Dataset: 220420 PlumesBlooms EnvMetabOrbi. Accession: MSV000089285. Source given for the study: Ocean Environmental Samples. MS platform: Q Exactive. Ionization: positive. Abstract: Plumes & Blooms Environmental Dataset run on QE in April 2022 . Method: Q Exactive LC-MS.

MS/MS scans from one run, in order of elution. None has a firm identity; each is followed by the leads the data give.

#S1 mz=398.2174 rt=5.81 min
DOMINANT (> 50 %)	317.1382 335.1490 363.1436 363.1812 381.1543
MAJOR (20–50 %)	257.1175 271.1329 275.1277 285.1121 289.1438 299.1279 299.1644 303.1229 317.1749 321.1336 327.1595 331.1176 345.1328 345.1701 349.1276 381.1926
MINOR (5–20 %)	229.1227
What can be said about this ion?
Ion C20H32NO7+, likely [M+NH4]+ of C20H28O7; structure open.
Fragment ions: 271.1329: C17H19O3+ | 285.1121: C17H17O4+ | 289.1438: C17H21O4+ | 299.1279: C18H19O4+ (C2H13NO3 lost) | 299.1644: C19H23O3+ (CH9NO4 lost) | 303.1229: C17H19O5+ (C3H13NO2 lost) | 317.1382: C18H21O5+ (C2H11NO2 lost) | 317.1749: C19H25O4+ (CH7NO3 lost) | 321.1336: C17H21O6+ (C3H11NO lost) | 327.1595: C20H23O4+ (H9NO3 lost) | 335.1490: C18H23O6+ (C2H9NO lost) | 345.1701: C20H25O5+ (2 H2O + NH3 lost) | 363.1812: C20H27O6+ (H2O + NH3 lost)

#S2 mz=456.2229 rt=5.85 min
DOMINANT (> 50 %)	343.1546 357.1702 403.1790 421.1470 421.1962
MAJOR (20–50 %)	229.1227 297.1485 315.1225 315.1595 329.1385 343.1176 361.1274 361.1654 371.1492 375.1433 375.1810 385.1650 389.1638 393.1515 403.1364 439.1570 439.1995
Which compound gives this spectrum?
The ion is C22H34NO9+.

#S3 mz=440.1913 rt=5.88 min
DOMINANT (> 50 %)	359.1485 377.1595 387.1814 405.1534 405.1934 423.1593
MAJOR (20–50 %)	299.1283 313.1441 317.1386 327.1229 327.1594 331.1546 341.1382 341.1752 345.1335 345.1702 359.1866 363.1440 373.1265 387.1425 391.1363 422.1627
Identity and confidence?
Ion C21H30NO9+, likely [M+NH4]+ of C21H26O9; structure open.
Fragment ions: 299.1283: C18H19O4+ | 313.1441: C19H21O4+ | 317.1386: C18H21O5+ | 327.1229: C19H19O5+ | 327.1594: C20H23O4+ | 331.1546: C19H23O5+ | 341.1382: C20H21O5+ (CH9NO4 lost) | 345.1335: C19H21O6+ (C2H9NO3 lost) | 345.1702: C20H25O5+ (CH5NO4 lost) | 359.1485: C20H23O6+ (CH7NO3 lost) | 363.1440: C19H23O7+ (C2H7NO2 lost) | 377.1595: C20H25O7+ (CH5NO2 lost)

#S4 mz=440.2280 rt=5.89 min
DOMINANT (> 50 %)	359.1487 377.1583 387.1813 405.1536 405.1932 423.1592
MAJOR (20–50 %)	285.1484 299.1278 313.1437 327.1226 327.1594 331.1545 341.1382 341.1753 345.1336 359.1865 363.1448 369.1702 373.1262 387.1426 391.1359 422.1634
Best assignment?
Ion C22H34NO8+, likely [M+NH4]+ of C22H30O8; structure open.
Fragment ions: 313.1437: C19H21O4+ | 327.1226: C19H19O5+ | 327.1594: C20H23O4+ | 331.1545: C19H23O5+ | 341.1382: C20H21O5+ (C2H13NO3 lost) | 341.1753: C21H25O4+ (CH9NO4 lost) | 345.1336: C19H21O6+ (C3H13NO2 lost) | 359.1487: C20H23O6+ (C2H11NO2 lost) | 359.1865: C21H27O5+ (CH7NO3 lost) | 363.1448: C19H23O7+ (C3H11NO lost) | 369.1702: C22H25O5+ (H9NO3 lost) | 387.1813: C22H27O6+ (2 H2O + NH3 lost)

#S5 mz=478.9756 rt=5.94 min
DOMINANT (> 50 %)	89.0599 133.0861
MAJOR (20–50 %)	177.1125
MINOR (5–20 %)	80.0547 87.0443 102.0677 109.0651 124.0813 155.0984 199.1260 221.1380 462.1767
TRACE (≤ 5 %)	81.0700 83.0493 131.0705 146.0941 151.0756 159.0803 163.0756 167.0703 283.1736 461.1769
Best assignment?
By mass alone: 133.0861 C6H13O3+, 109.0651 C7H9O+, 89.0599 C4H9O2+, 87.0443 C4H7O2+. Commonly read as 133.0861 (polyethylene glycol unit), 89.0599 (polyethylene glycol unit), though other structures fit.

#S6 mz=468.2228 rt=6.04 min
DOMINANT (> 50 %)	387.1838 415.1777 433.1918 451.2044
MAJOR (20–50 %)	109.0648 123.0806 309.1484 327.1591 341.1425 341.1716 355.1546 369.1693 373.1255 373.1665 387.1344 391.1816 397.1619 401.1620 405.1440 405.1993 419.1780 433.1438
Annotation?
The ion is C23H34NO9+.

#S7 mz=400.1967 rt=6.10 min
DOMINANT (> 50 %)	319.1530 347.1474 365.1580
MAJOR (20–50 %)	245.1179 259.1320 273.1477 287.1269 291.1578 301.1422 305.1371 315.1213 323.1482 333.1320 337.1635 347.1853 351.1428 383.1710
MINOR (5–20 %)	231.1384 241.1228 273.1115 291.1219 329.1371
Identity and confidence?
Ion C19H30NO8+, likely [M+NH4]+ of C19H26O8; structure open.

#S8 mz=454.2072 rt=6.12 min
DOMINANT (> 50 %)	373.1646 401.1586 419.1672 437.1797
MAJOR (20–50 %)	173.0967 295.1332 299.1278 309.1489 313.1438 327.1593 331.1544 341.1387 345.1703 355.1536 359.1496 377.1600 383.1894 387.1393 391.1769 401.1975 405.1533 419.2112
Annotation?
Ion C22H32NO9+, likely [M+NH4]+ of C22H28O9; structure open. Likely class: Prenol lipids.
Fragment ions: 173.0967: C12H13O+ | 295.1332: C19H19O3+ | 309.1489: C20H21O3+ | 313.1438: C19H21O4+ | 327.1593: C20H23O4+ | 331.1544: C19H23O5+ | 341.1387: C20H21O5+ | 345.1703: C20H25O5+ | 355.1536: C21H23O5+ (CH9NO4 lost) | 359.1496: C20H23O6+ (C2H9NO3 lost) | 373.1646: C21H25O6+ (CH7NO3 lost) | 377.1600: C20H25O7+ (C2H7NO2 lost) | 401.1586: C22H25O7+ (2 H2O + NH3 lost) | 437.1797: C22H29O9+ (NH3 lost)

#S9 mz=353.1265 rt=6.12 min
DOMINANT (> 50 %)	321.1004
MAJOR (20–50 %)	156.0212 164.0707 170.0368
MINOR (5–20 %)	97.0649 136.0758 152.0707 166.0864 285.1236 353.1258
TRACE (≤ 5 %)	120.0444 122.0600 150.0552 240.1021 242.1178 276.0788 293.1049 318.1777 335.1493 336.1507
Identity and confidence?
Likely calcium adduct ion: CaC14H23N3O5+.

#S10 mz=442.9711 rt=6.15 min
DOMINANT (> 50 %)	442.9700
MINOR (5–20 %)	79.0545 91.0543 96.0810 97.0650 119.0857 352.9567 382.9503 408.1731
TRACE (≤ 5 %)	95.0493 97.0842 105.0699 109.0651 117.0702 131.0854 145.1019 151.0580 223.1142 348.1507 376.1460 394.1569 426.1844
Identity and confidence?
Precursor loses C2H4O2 to 382.9503. By mass alone: 131.0854 C10H11+, 119.0857 C9H11+, 117.0702 C9H9+, 109.0651 C7H9O+, 105.0699 C8H9+, 97.0650 C6H9O+, 96.0810 C6H10N+, 95.0493 C6H7O+, 91.0543 C7H7+, 79.0545 C6H7+. Commonly read as 91.0543 (benzyl or tropylium), though other structures fit.

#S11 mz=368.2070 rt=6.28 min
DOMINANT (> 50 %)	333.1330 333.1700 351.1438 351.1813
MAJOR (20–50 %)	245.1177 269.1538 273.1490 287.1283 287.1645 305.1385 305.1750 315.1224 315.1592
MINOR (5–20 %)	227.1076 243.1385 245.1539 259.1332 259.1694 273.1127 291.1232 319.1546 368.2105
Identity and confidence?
Ion C19H30NO6+, likely [M+NH4]+ of C19H26O6; structure open.
Fragment ions: 243.1385: C16H19O2+ | 245.1539: C16H21O2+ | 259.1332: C16H19O3+ | 259.1694: C17H23O2+ | 269.1538: C18H21O2+ (CH9NO4 lost) | 273.1127: C16H17O4+ (C3H13NO2 lost) | 273.1490: C17H21O3+ (C2H9NO3 lost) | 287.1283: C17H19O4+ (C2H11NO2 lost) | 287.1645: C18H23O3+ (CH7NO3 lost) | 291.1232: C16H19O5+ (C3H11NO lost) | 305.1385: C17H21O5+ (C2H9NO lost) | 305.1750: C18H25O4+ (CH5NO2 lost) | 315.1592: C19H23O4+ (2 H2O + NH3 lost) | 319.1546: C18H23O5+ (CH7NO lost) | 333.1700: C19H25O5+ (H2O + NH3 lost) | 351.1813: C19H27O6+ (NH3 lost) | 368.2105: C19H30NO6+ precursor

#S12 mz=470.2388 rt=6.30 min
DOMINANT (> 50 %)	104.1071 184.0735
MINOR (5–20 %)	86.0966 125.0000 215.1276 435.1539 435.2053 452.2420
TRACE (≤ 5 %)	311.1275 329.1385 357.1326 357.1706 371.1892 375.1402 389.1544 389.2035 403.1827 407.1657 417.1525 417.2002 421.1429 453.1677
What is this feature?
Tentative formulas, best first: C23H36NO9+ 0.52. If C23H36NO9+: assigned ions: 357.1706 C21H25O5+, 215.1276 C11H19O4+.

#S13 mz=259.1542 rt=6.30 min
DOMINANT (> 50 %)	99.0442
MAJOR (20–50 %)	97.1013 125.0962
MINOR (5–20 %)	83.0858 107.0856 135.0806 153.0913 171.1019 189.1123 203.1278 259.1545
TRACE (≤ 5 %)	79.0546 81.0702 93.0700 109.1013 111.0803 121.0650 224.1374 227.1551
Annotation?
Ion C13H23O5+, likely [M+H]+ of C13H22O5; structure open.
Possible structures for C13H22O5 [M+H]+ (probability): O=C(O)CCCCCCCC(=O)OCC=CCO (in silico): 0.06 | 10-(oxiran-2-ylmethoxy)-10-oxodecanoic acid, O=C(O)CCCCCCCCC(=O)OCC1CO1: 0.05 | other: 0.89
Fragment ions: 83.0858: C6H11+ | 93.0700: C7H9+ | 97.1013: C7H13+ | 99.0442: C5H7O2+ | 107.0856: C8H11+ | 125.0962: C8H13O+ | 135.0806: C9H11O+ | 153.0913: C9H13O2+ | 171.1019: C9H15O3+ (C4H8O2 lost) | 189.1123: C9H17O4+ (C4H6O lost) | 203.1278: C10H19O4+ (C3H4O lost) | 259.1545: C13H23O5+ precursor

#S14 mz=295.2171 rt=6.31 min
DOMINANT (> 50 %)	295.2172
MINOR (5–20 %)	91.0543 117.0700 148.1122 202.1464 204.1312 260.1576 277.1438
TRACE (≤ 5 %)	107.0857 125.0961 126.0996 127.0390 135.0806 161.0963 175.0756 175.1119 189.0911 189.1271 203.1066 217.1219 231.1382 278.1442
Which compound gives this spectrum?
The ion is C20H27N2+. This scan alone may not settle the call.

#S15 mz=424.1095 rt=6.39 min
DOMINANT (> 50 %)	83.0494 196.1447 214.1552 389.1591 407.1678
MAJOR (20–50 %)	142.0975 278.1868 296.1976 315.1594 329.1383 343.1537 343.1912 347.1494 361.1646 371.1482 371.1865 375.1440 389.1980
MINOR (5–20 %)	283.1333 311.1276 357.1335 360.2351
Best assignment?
By mass alone: 142.0975 C6H12N3O+, 83.0494 C5H7O+.
